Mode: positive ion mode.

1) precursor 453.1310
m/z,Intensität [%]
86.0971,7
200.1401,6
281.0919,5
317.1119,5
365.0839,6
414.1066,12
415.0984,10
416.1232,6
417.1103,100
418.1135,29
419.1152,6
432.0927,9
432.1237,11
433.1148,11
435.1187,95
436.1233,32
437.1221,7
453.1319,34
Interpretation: Losses from the precursor: 2 H2O to 417.1103. Small ions: 86.0971 C5H12N+. Candidate ion formulas, none certain: C21H22N2NaO8+ (75% of fragment height). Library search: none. Observed at 3.3 min.

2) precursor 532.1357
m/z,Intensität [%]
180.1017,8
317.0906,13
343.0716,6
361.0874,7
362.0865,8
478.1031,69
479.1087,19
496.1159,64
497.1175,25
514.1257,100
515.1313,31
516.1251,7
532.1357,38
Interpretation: Losses from the precursor: H2O to 514.1257, 2 H2O to 496.1159, 3 H2O to 478.1031. Candidate ion formulas, none certain: C21H26NO15+ (91% of fragment height). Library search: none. Observed at 4.2 min.

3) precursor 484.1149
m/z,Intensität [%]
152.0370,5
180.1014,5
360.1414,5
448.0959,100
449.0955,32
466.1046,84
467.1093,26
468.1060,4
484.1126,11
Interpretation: Losses from the precursor: H2O to 466.1046, 2 H2O to 448.0959. Candidate ion formulas, none certain: C23H22ClF3NO5+ (95% of fragment height). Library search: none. Observed at 4.2 min.

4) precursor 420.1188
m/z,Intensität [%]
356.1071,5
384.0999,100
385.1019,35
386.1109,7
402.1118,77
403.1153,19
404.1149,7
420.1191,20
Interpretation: Losses from the precursor: H2O to 402.1118, 2 H2O to 384.0999. Candidate ion formulas, none certain: C22H21ClF2NO3+ (93% of fragment height); C19H22ClF3NO4+ (93% of fragment height). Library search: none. Observed at 3.7 min.

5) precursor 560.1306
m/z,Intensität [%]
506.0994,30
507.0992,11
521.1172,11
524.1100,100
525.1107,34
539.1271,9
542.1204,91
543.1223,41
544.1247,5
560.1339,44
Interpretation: Losses from the precursor: H2O to 542.1204, 2 H2O to 524.1100, 3 H2O to 506.0994. Candidate ion formulas, none certain: C33H23NO6P+ (89% of fragment height); C22H26NO16+ (89% of fragment height). If C33H23NO6P+: fragments: 542.1204 C33H21NO5P+, 524.1100 C33H19NO4P+, 521.1172 C31H22O6P+, 507.0992 C30H20O6P+, 506.0994 C33H17NO3P+. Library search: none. Observed at 4.3 min.

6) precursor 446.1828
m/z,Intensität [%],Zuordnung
171.0578,17,C10H7N2O+
174.0587,16,
185.0732,83,C11H9N2O+
227.0437,20,
250.0918,21,
283.1349,16,C18H19O3+
296.0950,37,
411.0995,16,
429.1598,100,C24H21N4O4+ (NH3 lost)
430.1623,25,
446.1863,40,C24H24N5O4+ precursor
Interpretation: Ion C24H24N5O4+, likely [M+H]+ of C24H23N5O4; structure open. Confidence 0.81. Observed at 3.9 min.
Chance of each structure for C24H23N5O4 [M+H]+: O-Demethyl apixaban, NC(=O)c1nn(-c2ccc(O)cc2)c2c1CCN(c1ccc(N3CCCCC3=O)cc1)C2=O (46%); COc1ccc(-n2nc(C(N)=O)c3c2C(=O)N(c2ccc(N4CCCC4=O)cc2)CC3)cc1 (4%); NC(=O)c1nn(-c2ccccc2O)c2c1CCN(c1ccc(N3CCCCC3=O)cc1)C2=O (in silico) (3%); something else (47%)

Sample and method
Organism: Homo sapiens
MS platform: impact
Sample metadata: material: feces; clinical group: Crohn's disease; treatment: surgery (ileocolonic resection or colectomy)
Study: SEED Grants - IBD Fecal
Accession: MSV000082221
